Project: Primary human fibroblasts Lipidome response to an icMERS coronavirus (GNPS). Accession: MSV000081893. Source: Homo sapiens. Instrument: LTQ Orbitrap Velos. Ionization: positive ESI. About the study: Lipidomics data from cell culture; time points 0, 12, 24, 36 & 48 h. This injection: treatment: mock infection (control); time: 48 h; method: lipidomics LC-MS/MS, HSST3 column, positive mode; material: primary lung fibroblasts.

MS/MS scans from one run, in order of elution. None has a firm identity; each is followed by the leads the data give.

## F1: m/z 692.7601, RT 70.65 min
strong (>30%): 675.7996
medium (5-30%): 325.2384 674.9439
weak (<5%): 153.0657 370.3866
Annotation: Reads as inorganic or metal-containing ion. This scan alone may not settle the call.

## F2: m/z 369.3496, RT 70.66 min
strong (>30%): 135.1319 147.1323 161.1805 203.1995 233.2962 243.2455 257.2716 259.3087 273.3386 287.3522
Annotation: Composition C27H45+; not identified further. This scan alone may not settle the call. Much of the strong signal is not assigned to this ion.

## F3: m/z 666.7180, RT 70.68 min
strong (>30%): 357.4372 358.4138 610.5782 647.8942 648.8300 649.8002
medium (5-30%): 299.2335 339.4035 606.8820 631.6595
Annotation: Reads as inorganic or metal-containing ion.

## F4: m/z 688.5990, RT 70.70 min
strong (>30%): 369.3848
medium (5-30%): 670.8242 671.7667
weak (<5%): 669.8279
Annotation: Ion formula probably C47H78NO2+. This scan alone may not settle the call. Much of the strong signal is not assigned to this ion.

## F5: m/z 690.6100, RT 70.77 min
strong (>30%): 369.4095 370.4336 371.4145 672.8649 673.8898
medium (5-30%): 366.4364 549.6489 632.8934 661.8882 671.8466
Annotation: Reads as inorganic or metal-containing ion.

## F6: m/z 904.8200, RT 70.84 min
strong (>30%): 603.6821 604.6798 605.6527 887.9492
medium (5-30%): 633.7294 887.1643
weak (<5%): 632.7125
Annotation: Ion formula probably C57H108NO6+. The selected precursor is its M+2 isotope peak.

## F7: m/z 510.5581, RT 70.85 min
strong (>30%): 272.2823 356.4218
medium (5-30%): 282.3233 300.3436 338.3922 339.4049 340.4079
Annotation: Composition C34H72NO+; not identified further. This scan alone may not settle the call. Much of the strong signal is not assigned to this ion.

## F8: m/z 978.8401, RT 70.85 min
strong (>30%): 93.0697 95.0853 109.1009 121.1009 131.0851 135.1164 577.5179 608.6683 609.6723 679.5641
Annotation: Ion formula probably C63H112NO6+.
Annotated peaks: 93.0697 C7H9+; 95.0853 C7H11+; 109.1009 C8H13+; 121.1009 C9H13+; 131.0851 C10H11+; 135.1164 C10H15+; 577.5179 C37H69O4+; 608.6683 C41H86NO+; 679.5641 C45H75O4+

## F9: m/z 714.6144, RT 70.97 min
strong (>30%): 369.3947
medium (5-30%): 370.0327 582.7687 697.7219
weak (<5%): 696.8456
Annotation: Ion formula probably C49H80NO2+. This scan alone may not settle the call.

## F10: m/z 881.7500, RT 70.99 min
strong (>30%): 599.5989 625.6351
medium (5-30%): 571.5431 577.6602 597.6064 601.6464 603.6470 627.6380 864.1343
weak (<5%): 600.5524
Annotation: Ion C55H102NaO6+, likely [M+Na]+ of C55H102O6; structure open. This scan alone may not settle the call.
Annotated peaks: 577.6602 C41H85+; 599.5989 C38H79O4+

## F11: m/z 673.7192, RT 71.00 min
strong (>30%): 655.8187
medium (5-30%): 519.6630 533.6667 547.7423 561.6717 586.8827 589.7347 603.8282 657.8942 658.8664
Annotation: Reads as inorganic or metal-containing ion.

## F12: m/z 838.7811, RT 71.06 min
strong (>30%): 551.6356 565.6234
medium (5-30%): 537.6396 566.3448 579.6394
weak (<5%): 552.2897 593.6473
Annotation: Ion formula probably C52H104NO6+. This scan alone may not settle the call.

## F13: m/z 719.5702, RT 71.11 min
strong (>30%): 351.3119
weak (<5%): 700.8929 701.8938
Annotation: Ion formula probably C49H76NaO2+. Another ion of the same compound would help confirm this. Much of the strong signal is not assigned to this ion.

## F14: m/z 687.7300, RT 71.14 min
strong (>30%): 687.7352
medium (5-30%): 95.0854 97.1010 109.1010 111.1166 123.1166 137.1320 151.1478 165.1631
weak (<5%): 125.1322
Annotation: Small ions: 165.1631 C12H21+, 151.1478 C11H19+, 137.1320 C10H17+, 125.1322 C9H17+, 123.1166 C9H15+, 111.1166 C8H15+, 109.1010 C8H13+, 97.1010 C7H13+, 95.0854 C7H11+. No formula scored well. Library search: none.

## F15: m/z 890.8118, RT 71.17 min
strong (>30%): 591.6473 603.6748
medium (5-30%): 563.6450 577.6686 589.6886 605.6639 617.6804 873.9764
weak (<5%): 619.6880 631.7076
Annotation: Ion formula probably C56H108NO6+. This scan alone may not settle the call.

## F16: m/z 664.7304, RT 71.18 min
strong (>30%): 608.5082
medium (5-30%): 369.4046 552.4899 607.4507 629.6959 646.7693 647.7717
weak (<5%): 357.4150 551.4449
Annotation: Reads as inorganic or metal-containing ion.

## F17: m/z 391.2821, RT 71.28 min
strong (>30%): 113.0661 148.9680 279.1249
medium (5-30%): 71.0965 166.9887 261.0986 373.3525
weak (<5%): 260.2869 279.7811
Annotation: Reads as siloxane background ion. This scan alone may not settle the call.

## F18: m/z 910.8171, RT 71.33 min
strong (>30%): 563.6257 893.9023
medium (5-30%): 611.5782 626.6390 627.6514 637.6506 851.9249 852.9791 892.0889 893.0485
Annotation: Ion formula probably C59H108NO5+. This scan alone may not settle the call.

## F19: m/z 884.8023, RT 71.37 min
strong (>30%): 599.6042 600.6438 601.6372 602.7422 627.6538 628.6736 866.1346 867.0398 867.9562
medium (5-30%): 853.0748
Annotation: Ion formula probably C57H106NO5+. This scan alone may not settle the call.

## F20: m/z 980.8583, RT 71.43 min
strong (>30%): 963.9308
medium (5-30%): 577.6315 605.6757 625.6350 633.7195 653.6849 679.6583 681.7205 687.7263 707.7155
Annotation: Ion formula probably C63H114NO6+. Much of the strong signal is not assigned to this ion.

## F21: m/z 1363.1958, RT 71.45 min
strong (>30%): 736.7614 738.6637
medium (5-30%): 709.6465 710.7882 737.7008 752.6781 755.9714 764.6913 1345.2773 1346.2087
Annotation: Composition C94H156NO4+; not identified further. Another ion of the same compound would help confirm this. Much of the strong signal is not assigned to this ion.

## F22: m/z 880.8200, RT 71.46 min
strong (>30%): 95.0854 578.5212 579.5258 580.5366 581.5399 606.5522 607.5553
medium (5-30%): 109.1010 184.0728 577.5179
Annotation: Small ions: 109.1010 C8H13+, 95.0854 C7H11+. No formula scored well. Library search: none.

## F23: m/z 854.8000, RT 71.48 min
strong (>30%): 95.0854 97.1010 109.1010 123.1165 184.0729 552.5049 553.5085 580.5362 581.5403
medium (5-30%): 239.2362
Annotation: Small ions: 123.1165 C9H15+, 109.1010 C8H13+, 97.1010 C7H13+, 95.0854 C7H11+. No formula scored well. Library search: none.

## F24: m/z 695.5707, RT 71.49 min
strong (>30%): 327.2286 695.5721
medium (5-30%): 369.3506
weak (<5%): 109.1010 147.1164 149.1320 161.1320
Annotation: Likely the lipid CE 20:4 (C47H76O2, [M+Na]+).
Annotated peaks: 147.1164 C11H15+; 161.1320 C12H17+; 327.2286 C20H32NaO2+; 369.3506 C27H45+; 695.5721 C47H76NaO2+ precursor

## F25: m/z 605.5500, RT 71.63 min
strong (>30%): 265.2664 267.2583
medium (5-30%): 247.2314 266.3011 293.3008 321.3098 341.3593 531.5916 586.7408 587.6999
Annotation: Composition C39H73O4+; not identified further. This scan alone may not settle the call.

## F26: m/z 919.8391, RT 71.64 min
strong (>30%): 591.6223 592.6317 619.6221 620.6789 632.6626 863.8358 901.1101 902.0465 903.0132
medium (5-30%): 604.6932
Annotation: Composition C57H111N2O6+; not identified further. Another ion of the same compound would help confirm this.

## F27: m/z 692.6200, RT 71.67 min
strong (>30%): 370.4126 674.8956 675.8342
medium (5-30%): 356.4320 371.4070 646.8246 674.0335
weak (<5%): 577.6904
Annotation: Reads as inorganic or metal-containing ion.

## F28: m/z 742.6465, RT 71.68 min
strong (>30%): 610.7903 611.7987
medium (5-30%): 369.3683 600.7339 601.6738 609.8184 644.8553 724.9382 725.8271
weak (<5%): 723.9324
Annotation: Ion formula probably C51H84NO2+. This scan alone may not settle the call. Much of the strong signal is not assigned to this ion.

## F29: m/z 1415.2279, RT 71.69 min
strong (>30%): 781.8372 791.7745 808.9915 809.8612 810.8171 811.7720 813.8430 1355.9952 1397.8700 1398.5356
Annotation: Ion formula probably C98H160NO4+. Another ion of the same compound would help confirm this. Much of the strong signal is not assigned to this ion.

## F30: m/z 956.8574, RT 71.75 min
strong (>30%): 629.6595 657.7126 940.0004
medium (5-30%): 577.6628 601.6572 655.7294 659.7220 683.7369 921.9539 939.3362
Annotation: Ion formula probably C61H114NO6+.

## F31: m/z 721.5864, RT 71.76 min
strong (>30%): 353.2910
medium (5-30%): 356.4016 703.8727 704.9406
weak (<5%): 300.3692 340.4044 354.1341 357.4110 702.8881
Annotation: Composition C49H78NaO2+; not identified further. This scan alone may not settle the call. Much of the strong signal is not assigned to this ion.

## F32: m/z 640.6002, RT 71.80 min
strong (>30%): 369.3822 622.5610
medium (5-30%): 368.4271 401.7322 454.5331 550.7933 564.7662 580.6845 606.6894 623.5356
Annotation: Ion formula probably C43H78NO2+. This scan alone may not settle the call.

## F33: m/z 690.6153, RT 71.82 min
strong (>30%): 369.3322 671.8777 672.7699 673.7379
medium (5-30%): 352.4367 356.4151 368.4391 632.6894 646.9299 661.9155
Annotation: Ion formula probably C47H80NO2+. This scan alone may not settle the call.

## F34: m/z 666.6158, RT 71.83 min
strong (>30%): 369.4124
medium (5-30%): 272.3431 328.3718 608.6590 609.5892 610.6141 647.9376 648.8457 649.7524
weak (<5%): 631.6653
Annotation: Ion formula probably C45H80NO2+. This scan alone may not settle the call.
